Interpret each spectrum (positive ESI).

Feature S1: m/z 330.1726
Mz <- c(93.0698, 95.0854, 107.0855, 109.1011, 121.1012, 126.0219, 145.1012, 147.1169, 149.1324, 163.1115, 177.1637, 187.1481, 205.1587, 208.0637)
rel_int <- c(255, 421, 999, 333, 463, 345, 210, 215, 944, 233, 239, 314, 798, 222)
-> Tentative composition C16H28NO4S+. This scan alone may not settle the call. Retention time: 3.1 min.
Fragment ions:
  93.0698: C7H9+
  95.0854: C7H11+
  107.0855: C8H11+
  109.1011: C8H13+
  121.1012: C9H13+
  126.0219: C2H8NO3S+
  145.1012: C11H13+
  147.1169: C11H15+
  149.1324: C11H17+
  163.1115: C11H15O+
  177.1637: C13H21+
  187.1481: C14H19+
  205.1587: C14H21O+
  208.0637: C7H14NO4S+

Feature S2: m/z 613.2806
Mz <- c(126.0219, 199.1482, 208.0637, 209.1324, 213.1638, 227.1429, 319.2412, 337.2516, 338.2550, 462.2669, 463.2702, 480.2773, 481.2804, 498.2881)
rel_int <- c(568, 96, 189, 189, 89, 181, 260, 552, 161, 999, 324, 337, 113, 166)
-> Tentatively 3-Sulfocholyltaurine, CC(CCC(=O)NCCS(=O)(=O)O)C1CCC2C3C(O)CC4CC(OS(=O)(=O)O)CCC4(C)C3CC(O)C12C or a related isomer (C26H45NO10S2, [M+NH4]+). Likely class: Steroids and steroid derivatives. Retention time: 3.1 min.
Candidates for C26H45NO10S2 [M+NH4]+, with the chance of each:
  3-Sulfocholyltaurine, CC(CCC(=O)NCCS(=O)(=O)O)C1CCC2C3C(O)CC4CC(OS(=O)(=O)O)CCC4(C)C3CC(O)C12C, p=0.28
  CC(CCC(=O)NCCS(=O)(=O)O)C1CCC2C3C(OS(=O)(=O)O)CC4CC(O)CCC4(C)C3CC(O)C12C, p=0.14
  CC(CCC(=O)NCCS(=O)(=O)O)C1CCC2C3C(O)CC4CC(O)CCC4(C)C3CC(OS(=O)(=O)O)C12C (in silico), p=0.03
  none of these, p=0.55
Fragment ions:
  126.0219: C2H8NO3S+
  199.1482: C15H19+
  208.0637: C7H14NO4S+
  213.1638: C16H21+
  227.1429: C16H19O+
  462.2669: C22H40NO9+
  480.2773: C22H42NO10+

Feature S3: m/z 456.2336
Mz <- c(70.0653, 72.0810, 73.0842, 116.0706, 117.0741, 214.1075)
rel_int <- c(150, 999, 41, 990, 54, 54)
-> Fragments with one fitting formula: 116.0706 C5H10NO2+, 72.0810 C4H10N+, 70.0653 C4H8N+. Commonly read as 70.0653 (proline immonium), though other structures fit. Candidate ion formulas, none certain: C19H39NO9P+, score 0.25; C21H34N3O8+, score 0.20. Retention time: 3.1 min.

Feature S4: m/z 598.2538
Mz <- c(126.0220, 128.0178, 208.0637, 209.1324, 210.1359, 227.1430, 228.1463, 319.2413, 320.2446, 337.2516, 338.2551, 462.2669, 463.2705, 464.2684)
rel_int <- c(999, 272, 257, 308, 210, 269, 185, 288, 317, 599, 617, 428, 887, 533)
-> Unknown. Retention time: 3.1 min.

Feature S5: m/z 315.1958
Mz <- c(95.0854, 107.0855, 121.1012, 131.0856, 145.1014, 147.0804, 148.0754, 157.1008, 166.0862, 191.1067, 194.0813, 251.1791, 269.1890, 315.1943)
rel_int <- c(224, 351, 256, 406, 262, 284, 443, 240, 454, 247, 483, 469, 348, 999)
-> Ion formula C20H27O3+; adduct and structure open. Retention time: 3.1 min.
Fragment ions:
  95.0854: C7H11+
  107.0855: C8H11+
  121.1012: C9H13+
  131.0856: C10H11+
  145.1014: C11H13+
  147.0804: C10H11O+
  157.1008: C12H13+
  191.1067: C12H15O2+
  251.1791: C19H23+ (loss of CH2O2 + H2O)
  269.1890: C19H25O+ (loss of CH2O2)
  315.1943: C20H27O3+ precursor

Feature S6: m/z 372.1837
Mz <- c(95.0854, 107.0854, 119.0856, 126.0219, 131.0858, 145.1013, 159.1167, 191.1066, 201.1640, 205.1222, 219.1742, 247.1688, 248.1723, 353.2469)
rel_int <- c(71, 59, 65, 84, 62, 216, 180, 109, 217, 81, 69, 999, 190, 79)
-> Tentative composition C18H30NO5S+. Retention time: 3.1 min.
Fragment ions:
  95.0854: C7H11+
  107.0854: C8H11+
  119.0856: C9H11+
  126.0219: C2H8NO3S+
  131.0858: C10H11+
  145.1013: C11H13+
  159.1167: C12H15+
  191.1066: C12H15O2+
  201.1640: C15H21+
  205.1222: C13H17O2+
  219.1742: C15H23O+
  247.1688: C16H23O2+

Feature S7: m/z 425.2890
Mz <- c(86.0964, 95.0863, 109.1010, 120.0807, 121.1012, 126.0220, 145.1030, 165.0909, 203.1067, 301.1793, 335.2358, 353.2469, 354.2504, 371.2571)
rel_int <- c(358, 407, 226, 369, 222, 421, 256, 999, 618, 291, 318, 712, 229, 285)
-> Neutral losses: 3 H2O to 371.2571. Fragments with one fitting formula: 121.1012 C9H13+, 120.0807 C8H10N+, 109.1010 C8H13+, 95.0863 C7H11+, 86.0964 C5H12N+. Commonly read as 120.0807 (phenylalanine immonium), 86.0964 (leucine or isoleucine immonium), though other structures fit. Retention time: 3.2 min.

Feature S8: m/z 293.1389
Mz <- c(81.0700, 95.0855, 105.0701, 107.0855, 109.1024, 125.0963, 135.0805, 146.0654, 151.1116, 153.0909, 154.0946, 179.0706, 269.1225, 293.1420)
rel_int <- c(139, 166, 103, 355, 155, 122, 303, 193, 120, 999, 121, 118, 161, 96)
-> Ion C16H21O5+, likely [M+H]+ of C16H20O5; structure open. Retention time: 3.2 min.
Fragment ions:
  81.0700: C6H9+
  95.0855: C7H11+
  105.0701: C8H9+
  107.0855: C8H11+
  125.0963: C8H13O+
  135.0805: C9H11O+
  151.1116: C10H15O+
  153.0909: C9H13O2+
  179.0706: C10H11O3+

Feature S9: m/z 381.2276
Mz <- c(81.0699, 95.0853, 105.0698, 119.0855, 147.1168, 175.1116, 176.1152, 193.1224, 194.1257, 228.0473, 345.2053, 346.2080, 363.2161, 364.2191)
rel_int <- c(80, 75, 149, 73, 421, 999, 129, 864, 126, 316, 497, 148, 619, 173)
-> Ion C21H33O6+, likely [M+H]+ of C21H32O6; structure open. Retention time: 3.2 min.
Fragment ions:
  81.0699: C6H9+
  95.0853: C7H11+
  105.0698: C8H9+
  119.0855: C9H11+
  147.1168: C11H15+
  175.1116: C12H15O+
  193.1224: C12H17O2+
  345.2053: C21H29O4+ (loss of 2 H2O)
  363.2161: C21H31O5+ (loss of H2O)

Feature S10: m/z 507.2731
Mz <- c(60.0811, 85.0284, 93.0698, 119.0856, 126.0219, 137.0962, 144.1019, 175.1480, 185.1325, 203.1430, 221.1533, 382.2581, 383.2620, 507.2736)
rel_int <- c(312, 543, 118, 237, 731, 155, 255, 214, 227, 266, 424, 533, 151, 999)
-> Ion C23H43N2O8S+, likely [M+H]+ of C23H42N2O8S; structure open. Retention time: 3.2 min.
Candidates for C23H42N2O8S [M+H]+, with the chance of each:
  C[N+](C)(C)CC(CC(=O)[O-])OC(=O)CCCCCCCC=CCCCC(=O)NCCS(=O)(=O)O (in silico), p=0.11
  none of these, p=0.89
Fragment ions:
  60.0811: C3H10N+
  85.0284: C4H5O2+
  93.0698: C7H9+
  119.0856: C9H11+
  126.0219: C2H8NO3S+
  137.0962: C9H13O+
  144.1019: C7H14NO2+
  175.1480: C13H19+
  185.1325: C14H17+
  203.1430: C14H19O+
  221.1533: C14H21O2+
  382.2581: C21H36NO5+
  507.2736: C23H43N2O8S+ precursor

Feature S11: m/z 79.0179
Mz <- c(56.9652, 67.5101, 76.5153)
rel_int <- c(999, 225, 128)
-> Tentative composition C5H3O+. Possibly formed in the source. Some main peaks are unassigned, so the spectrum may be mixed. Retention time: 3.2 min.

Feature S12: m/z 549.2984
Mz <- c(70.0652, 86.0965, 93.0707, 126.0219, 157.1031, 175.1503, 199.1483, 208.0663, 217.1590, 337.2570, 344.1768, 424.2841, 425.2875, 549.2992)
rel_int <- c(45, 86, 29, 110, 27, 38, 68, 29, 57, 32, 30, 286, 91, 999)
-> Fragments with one fitting formula: 93.0707 C7H9+, 86.0965 C5H12N+, 70.0652 C4H8N+. Commonly read as 86.0965 (leucine or isoleucine immonium), 70.0652 (proline immonium), though other structures fit. Candidate ion formulas, none certain: C29H45N2O6S+, score 0.26. Retention time: 3.2 min.

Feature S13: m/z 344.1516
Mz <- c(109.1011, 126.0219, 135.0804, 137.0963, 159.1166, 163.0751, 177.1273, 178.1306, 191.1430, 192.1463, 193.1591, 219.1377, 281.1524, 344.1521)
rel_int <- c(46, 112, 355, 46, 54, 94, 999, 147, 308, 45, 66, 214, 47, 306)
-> Ion C16H26NO5S+, likely [M+H]+ of C16H25NO5S; structure open. Retention time: 3.2 min.
Fragment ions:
  109.1011: C8H13+
  126.0219: C2H8NO3S+
  135.0804: C9H11O+
  137.0963: C9H13O+
  159.1166: C12H15+
  163.0751: C10H11O2+
  177.1273: C12H17O+
  191.1430: C13H19O+
  193.1591: C13H21O+
  219.1377: C14H19O2+
  344.1521: C16H26NO5S+ precursor

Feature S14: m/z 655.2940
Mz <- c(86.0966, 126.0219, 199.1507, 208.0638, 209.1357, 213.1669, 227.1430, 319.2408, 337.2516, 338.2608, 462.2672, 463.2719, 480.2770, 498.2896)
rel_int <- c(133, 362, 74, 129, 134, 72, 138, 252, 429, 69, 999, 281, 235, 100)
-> Ion C28H51N2O11S2+, likely [M+NH4]+ of C28H47NO11S2; structure open. Likely class: Steroids and steroid derivatives. Retention time: 3.2 min.
Fragment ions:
  86.0966: C5H12N+
  126.0219: C2H8NO3S+
  199.1507: C12H23S+
  208.0638: C7H14NO4S+
  209.1357: C13H21S+
  213.1669: C13H25S+
  227.1430: C16H19O+
  480.2770: C26H42NO5S+

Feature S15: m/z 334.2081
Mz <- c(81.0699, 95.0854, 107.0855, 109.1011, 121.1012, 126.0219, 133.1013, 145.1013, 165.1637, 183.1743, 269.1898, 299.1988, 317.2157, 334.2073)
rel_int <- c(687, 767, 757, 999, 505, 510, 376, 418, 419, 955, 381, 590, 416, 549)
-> Tentative composition C20H29O4+. The selected precursor is its M+1 isotope peak. Retention time: 3.2 min.

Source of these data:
Organism: Mus musculus
Mass spectrometer: Q-Exactive
Preparation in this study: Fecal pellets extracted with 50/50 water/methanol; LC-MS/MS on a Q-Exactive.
Extract: 50/50 water/methanol
Latitude and longitude as deposited: 32.84 N, 117.26 W
Genotype: LDLR knockout
Treatment: room air control
Dose: 4 weeks
Material: feces
Time: collection 6
Cage: 11
Medium: high-fat diet
Setting: On counter
Study: Mouse Fecal Metabolites
Accession: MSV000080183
